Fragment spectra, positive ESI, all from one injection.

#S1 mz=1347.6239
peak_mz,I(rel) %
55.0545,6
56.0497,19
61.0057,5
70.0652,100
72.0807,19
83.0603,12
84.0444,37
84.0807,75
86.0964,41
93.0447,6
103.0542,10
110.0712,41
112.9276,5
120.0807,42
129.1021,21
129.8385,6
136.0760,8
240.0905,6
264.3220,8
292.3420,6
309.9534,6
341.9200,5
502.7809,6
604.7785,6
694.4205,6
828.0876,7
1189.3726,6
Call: Fragments with one fitting formula: 136.0760 C8H10NO+, 129.1021 C6H13N2O+, 120.0807 C8H10N+, 110.0712 C5H8N3+, 103.0542 C8H7+, 93.0447 C5H5N2+, 86.0964 C5H12N+, 84.0807 C5H10N+, 84.0444 C4H6NO+, 83.0603 C4H7N2+, 72.0807 C4H10N+, 70.0652 C4H8N+, 56.0497 C3H6N+, 55.0545 C4H7+. Commonly read as 120.0807 (phenylalanine immonium), 110.0712 (histidine immonium), 86.0964 (leucine or isoleucine immonium), though other structures fit. No confident formula. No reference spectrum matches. It comes off at 316 s.

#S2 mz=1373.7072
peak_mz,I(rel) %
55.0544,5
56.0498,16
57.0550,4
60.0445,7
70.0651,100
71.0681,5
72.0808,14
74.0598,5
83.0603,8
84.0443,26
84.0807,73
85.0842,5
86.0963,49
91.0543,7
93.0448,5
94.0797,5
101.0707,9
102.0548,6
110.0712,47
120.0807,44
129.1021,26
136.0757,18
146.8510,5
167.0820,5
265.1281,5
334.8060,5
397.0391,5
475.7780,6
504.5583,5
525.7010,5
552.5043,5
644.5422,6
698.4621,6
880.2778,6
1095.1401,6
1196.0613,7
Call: Fragments with one fitting formula: 136.0757 C8H10NO+, 129.1021 C6H13N2O+, 120.0807 C8H10N+, 110.0712 C5H8N3+, 102.0548 C4H8NO2+, 101.0707 C4H9N2O+, 91.0543 C7H7+, 86.0963 C5H12N+, 84.0807 C5H10N+, 84.0443 C4H6NO+, 83.0603 C4H7N2+, 74.0598 C3H8NO+, 72.0808 C4H10N+, 70.0651 C4H8N+, 60.0445 C2H6NO+, 56.0498 C3H6N+, 55.0544 C4H7+. Commonly read as 136.0757 (tyrosine immonium), 120.0807 (phenylalanine immonium), 110.0712 (histidine immonium), though other structures fit. No confident formula. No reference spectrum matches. It comes off at 316 s.

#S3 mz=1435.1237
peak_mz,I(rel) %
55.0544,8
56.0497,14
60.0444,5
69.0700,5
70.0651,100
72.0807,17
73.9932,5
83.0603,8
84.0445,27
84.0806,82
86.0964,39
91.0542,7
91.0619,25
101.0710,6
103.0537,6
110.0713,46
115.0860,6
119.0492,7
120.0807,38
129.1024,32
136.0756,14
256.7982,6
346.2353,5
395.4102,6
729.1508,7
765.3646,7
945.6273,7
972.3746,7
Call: Fragments with one fitting formula: 136.0756 C8H10NO+, 129.1024 C6H13N2O+, 120.0807 C8H10N+, 115.0860 C5H11N2O+, 110.0713 C5H8N3+, 103.0537 C8H7+, 101.0710 C4H9N2O+, 91.0542 C7H7+, 86.0964 C5H12N+, 84.0806 C5H10N+, 84.0445 C4H6NO+, 83.0603 C4H7N2+, 72.0807 C4H10N+, 70.0651 C4H8N+, 69.0700 C5H9+, 60.0444 C2H6NO+, 56.0497 C3H6N+, 55.0544 C4H7+. Commonly read as 120.0807 (phenylalanine immonium), 110.0713 (histidine immonium), 86.0964 (leucine or isoleucine immonium), though other structures fit. No confident formula. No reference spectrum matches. It comes off at 317 s.

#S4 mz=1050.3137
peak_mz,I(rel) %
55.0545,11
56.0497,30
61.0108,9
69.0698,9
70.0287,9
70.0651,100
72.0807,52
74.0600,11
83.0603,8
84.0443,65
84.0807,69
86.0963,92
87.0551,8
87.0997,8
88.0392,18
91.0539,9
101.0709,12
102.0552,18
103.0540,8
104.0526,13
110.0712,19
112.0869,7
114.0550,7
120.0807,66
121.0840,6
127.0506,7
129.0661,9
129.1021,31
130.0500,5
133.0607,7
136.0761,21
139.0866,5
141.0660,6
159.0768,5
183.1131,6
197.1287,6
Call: Fragments with one fitting formula: 159.0768 C6H11N2O3+, 141.0660 C6H9N2O2+, 139.0866 C7H11N2O+, 136.0761 C8H10NO+, 130.0500 C5H8NO3+, 129.1021 C6H13N2O+, 129.0661 C5H9N2O2+, 127.0506 C5H7N2O2+, 120.0807 C8H10N+, 114.0550 C5H8NO2+, 112.0869 C5H10N3+, 110.0712 C5H8N3+, 103.0540 C8H7+, 102.0552 C4H8NO2+, 101.0709 C4H9N2O+, 91.0539 C7H7+, 88.0392 C3H6NO2+, 87.0551 C3H7N2O+, 86.0963 C5H12N+, 84.0807 C5H10N+, 84.0443 C4H6NO+, 83.0603 C4H7N2+, 74.0600 C3H8NO+, 72.0807 C4H10N+, 70.0651 C4H8N+, 70.0287 C3H4NO+, 69.0698 C5H9+, 56.0497 C3H6N+, 55.0545 C4H7+. Commonly read as 136.0761 (tyrosine immonium), 120.0807 (phenylalanine immonium), 110.0712 (histidine immonium), though other structures fit. No confident formula. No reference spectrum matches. It comes off at 317 s.

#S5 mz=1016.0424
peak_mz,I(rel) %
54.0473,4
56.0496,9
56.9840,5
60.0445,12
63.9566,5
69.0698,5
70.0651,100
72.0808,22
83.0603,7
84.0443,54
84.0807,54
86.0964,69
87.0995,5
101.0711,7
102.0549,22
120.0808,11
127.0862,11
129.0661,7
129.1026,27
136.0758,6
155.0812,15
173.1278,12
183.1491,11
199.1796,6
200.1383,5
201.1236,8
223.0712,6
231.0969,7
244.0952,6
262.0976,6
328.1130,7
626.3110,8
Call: Fragments with one fitting formula: 155.0812 C7H11N2O2+, 136.0758 C8H10NO+, 129.1026 C6H13N2O+, 129.0661 C5H9N2O2+, 127.0862 C6H11N2O+, 120.0808 C8H10N+, 102.0549 C4H8NO2+, 101.0711 C4H9N2O+, 86.0964 C5H12N+, 84.0807 C5H10N+, 84.0443 C4H6NO+, 83.0603 C4H7N2+, 72.0808 C4H10N+, 70.0651 C4H8N+, 69.0698 C5H9+, 60.0445 C2H6NO+, 56.0496 C3H6N+. Commonly read as 86.0964 (leucine or isoleucine immonium), 84.0807 (lysine or pipecolate immonium), 84.0443 (glutamate or glutamine fragment), though other structures fit. No confident formula. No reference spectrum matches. It comes off at 318 s.

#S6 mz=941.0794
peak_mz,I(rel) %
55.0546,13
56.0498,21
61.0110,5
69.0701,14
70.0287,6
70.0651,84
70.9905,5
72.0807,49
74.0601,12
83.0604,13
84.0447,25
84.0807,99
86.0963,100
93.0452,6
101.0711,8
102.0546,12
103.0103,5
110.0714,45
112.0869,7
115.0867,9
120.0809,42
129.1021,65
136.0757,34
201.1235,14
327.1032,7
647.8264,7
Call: Fragments with one fitting formula: 136.0757 C8H10NO+, 129.1021 C6H13N2O+, 120.0809 C8H10N+, 115.0867 C5H11N2O+, 112.0869 C5H10N3+, 110.0714 C5H8N3+, 102.0546 C4H8NO2+, 101.0711 C4H9N2O+, 93.0452 C5H5N2+, 86.0963 C5H12N+, 84.0807 C5H10N+, 84.0447 C4H6NO+, 83.0604 C4H7N2+, 74.0601 C3H8NO+, 72.0807 C4H10N+, 70.0651 C4H8N+, 70.0287 C3H4NO+, 69.0701 C5H9+, 56.0498 C3H6N+, 55.0546 C4H7+. Commonly read as 136.0757 (tyrosine immonium), 120.0809 (phenylalanine immonium), 110.0714 (histidine immonium), though other structures fit. No confident formula. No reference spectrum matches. It comes off at 318 s.

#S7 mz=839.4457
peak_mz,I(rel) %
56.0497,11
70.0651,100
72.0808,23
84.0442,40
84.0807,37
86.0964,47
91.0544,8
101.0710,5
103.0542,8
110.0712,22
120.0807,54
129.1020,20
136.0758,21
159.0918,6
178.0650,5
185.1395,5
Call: Fragments with one fitting formula: 159.0918 C10H11N2+, 136.0758 C8H10NO+, 129.1020 C6H13N2O+, 120.0807 C8H10N+, 110.0712 C5H8N3+, 103.0542 C8H7+, 101.0710 C4H9N2O+, 91.0544 C7H7+, 86.0964 C5H12N+, 84.0807 C5H10N+, 84.0442 C4H6NO+, 72.0808 C4H10N+, 70.0651 C4H8N+, 56.0497 C3H6N+. Commonly read as 136.0758 (tyrosine immonium), 120.0807 (phenylalanine immonium), 110.0712 (histidine immonium), though other structures fit. No confident formula. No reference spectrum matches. It comes off at 319 s.

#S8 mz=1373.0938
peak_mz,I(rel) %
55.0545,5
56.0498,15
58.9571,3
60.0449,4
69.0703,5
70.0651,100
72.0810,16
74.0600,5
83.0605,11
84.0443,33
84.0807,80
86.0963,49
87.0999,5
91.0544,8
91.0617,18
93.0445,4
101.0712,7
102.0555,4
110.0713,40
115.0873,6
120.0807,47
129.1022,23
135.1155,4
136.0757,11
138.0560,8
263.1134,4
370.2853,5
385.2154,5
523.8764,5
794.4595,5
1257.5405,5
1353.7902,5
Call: Fragments with one fitting formula: 136.0757 C8H10NO+, 129.1022 C6H13N2O+, 120.0807 C8H10N+, 110.0713 C5H8N3+, 101.0712 C4H9N2O+, 91.0544 C7H7+, 86.0963 C5H12N+, 84.0807 C5H10N+, 84.0443 C4H6NO+, 83.0605 C4H7N2+, 74.0600 C3H8NO+, 72.0810 C4H10N+, 70.0651 C4H8N+, 69.0703 C5H9+, 56.0498 C3H6N+, 55.0545 C4H7+. Commonly read as 120.0807 (phenylalanine immonium), 110.0713 (histidine immonium), 86.0963 (leucine or isoleucine immonium), though other structures fit. No confident formula. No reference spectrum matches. It comes off at 319 s.

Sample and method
Organism or sample type: Mus musculus
Mass spectrometer: Q Exactive
This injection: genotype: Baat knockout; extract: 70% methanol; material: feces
Study: BAAT knockout mouse metabolome
MassIVE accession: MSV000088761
